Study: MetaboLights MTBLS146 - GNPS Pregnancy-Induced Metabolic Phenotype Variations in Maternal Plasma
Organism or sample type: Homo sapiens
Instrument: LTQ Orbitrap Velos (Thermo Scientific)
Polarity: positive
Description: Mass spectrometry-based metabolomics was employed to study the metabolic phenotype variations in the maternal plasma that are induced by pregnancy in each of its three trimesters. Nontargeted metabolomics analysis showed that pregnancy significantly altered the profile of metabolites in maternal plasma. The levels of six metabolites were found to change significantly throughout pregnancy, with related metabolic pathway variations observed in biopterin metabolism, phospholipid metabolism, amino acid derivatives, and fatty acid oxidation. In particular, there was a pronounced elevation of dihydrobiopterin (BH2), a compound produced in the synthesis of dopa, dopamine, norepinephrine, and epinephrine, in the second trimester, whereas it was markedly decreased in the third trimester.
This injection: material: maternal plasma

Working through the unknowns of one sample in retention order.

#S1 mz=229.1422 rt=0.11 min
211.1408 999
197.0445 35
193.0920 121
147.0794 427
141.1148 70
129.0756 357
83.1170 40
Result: Tentative composition C12H21O4+. This scan alone may not settle the call. Some main peaks are unassigned, so the spectrum may be mixed.

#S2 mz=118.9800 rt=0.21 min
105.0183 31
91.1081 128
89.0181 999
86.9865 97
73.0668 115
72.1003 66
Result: Reads as inorganic or metal-containing ion. This scan alone may not settle the call.

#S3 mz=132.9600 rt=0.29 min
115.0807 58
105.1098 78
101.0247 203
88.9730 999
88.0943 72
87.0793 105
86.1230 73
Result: Reads as inorganic or metal-containing ion. This scan alone may not settle the call.

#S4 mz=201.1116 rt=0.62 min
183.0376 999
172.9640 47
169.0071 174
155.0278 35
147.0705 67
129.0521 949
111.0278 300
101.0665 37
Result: Tentative composition C10H17O4+. This scan alone may not settle the call. Some main peaks are unassigned, so the spectrum may be mixed.

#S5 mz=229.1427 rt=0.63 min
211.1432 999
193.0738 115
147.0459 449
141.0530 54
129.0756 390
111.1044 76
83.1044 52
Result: Tentative composition C12H21O4+. Some main peaks are unassigned, so the spectrum may be mixed.

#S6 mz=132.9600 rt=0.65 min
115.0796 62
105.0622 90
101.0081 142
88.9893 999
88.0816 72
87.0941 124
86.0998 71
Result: Reads as inorganic or metal-containing ion. This scan alone may not settle the call.

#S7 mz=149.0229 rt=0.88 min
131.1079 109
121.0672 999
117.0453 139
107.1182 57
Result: Tentative composition C8H5O3+. This scan alone may not settle the call. Some main peaks are unassigned, so the spectrum may be mixed.

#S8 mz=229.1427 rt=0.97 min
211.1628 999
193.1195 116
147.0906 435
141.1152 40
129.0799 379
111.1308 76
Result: Tentative composition C12H21O4+. This scan alone may not settle the call. Some main peaks are unassigned, so the spectrum may be mixed.

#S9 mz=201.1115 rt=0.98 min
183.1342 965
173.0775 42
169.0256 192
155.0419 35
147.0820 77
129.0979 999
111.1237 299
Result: Tentative composition C10H17O4+. This scan alone may not settle the call. Some main peaks are unassigned, so the spectrum may be mixed.

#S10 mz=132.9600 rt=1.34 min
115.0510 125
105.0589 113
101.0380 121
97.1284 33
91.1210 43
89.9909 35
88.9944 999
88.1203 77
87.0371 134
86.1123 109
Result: Reads as inorganic or metal-containing ion. This scan alone may not settle the call.

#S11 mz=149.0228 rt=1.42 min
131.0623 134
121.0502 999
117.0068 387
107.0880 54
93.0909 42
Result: Tentative composition C8H5O3+. This scan alone may not settle the call. Some main peaks are unassigned, so the spectrum may be mixed.

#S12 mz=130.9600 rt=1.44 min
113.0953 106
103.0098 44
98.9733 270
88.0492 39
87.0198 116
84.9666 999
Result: Reads as inorganic or metal-containing ion. This scan alone may not settle the call.

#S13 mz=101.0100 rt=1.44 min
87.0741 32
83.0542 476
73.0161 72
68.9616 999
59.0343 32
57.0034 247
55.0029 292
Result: Reads as inorganic or metal-containing ion. This scan alone may not settle the call.

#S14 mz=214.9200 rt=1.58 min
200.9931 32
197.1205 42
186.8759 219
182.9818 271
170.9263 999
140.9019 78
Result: Reads as inorganic or metal-containing ion. This scan alone may not settle the call.

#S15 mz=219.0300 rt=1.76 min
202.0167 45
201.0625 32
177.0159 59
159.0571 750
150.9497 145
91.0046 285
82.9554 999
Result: Reads as inorganic or metal-containing ion. This scan alone may not settle the call.

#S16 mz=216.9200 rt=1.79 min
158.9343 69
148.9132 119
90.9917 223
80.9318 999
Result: Reads as inorganic or metal-containing ion. This scan alone may not settle the call.
